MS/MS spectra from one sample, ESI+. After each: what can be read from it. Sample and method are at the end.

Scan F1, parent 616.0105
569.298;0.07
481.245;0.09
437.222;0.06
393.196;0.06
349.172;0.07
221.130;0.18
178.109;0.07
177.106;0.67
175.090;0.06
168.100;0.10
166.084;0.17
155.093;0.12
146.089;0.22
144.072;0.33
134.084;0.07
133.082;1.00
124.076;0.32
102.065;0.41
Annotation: Fragments with one fitting formula: 124.076 C7H10NO+, 102.065 C3H8N3O+. RT = 348 s

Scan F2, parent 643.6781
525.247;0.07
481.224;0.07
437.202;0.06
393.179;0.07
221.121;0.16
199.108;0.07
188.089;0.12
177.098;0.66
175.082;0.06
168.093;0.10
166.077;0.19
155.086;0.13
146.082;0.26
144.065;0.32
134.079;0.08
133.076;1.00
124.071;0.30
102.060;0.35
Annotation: Fragments with one fitting formula: 155.086 C12H11+, 144.065 C6H10NO3+. RT = 351 s

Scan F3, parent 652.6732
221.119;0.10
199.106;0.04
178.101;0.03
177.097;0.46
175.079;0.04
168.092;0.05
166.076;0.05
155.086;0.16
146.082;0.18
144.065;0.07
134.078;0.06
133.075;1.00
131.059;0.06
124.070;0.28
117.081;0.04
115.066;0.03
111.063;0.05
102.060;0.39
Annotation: Fragments with one fitting formula: 155.086 C12H11+, 144.065 C6H10NO3+. RT = 352 s

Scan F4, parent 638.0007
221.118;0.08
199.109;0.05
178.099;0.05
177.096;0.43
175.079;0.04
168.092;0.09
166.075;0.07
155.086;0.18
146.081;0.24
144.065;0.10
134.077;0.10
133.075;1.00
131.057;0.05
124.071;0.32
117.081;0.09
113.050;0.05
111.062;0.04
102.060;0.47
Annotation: Fragments with one fitting formula: 155.086 C12H11+, 144.065 C6H10NO3+. RT = 352 s

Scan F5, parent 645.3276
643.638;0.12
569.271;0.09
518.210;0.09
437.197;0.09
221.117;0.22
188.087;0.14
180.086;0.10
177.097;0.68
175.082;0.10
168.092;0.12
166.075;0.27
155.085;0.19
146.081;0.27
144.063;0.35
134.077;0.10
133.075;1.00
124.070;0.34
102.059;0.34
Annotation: Fragments with one fitting formula: 155.085 C12H11+, 146.081 C6H12NO3+. RT = 352 s

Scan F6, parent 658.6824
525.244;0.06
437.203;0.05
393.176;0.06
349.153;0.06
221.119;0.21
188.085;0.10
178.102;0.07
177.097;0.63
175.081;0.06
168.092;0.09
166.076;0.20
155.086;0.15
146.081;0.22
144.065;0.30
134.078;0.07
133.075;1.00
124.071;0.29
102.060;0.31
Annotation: Fragments with one fitting formula: 155.086 C12H11+, 146.081 C6H12NO3+, 144.065 C6H10NO3+. RT = 353 s

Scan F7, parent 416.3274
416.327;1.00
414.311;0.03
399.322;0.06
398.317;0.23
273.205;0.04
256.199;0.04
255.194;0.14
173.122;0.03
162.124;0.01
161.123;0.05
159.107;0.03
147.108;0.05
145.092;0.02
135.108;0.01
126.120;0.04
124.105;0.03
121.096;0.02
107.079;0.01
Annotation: Neutral losses: H2O to 398.317. Ranked ion formulas (unconfirmed): C25H42N3O2+ (46% of fragment height). The first would be C25H41N3O2 as [M+H]+. If C25H42N3O2+: assigned ions: 398.317 C25H40N3O+, 121.096 C4H13N2O2+. RT = 363 s

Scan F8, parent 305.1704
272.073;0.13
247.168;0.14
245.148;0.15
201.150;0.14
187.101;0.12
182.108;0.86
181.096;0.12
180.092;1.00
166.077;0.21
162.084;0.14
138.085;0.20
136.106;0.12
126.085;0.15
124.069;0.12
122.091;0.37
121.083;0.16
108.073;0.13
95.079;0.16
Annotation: Neutral losses: C2H4O2 to 245.148. RT = 370 s

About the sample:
The study covers: Homo sapiens, Rattus norvegicus
Acquired on: maXis
Preparation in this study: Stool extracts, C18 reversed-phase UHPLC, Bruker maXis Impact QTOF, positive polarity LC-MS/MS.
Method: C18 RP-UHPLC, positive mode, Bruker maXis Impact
Material: stool
Data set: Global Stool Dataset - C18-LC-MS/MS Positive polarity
Keywords: Stool
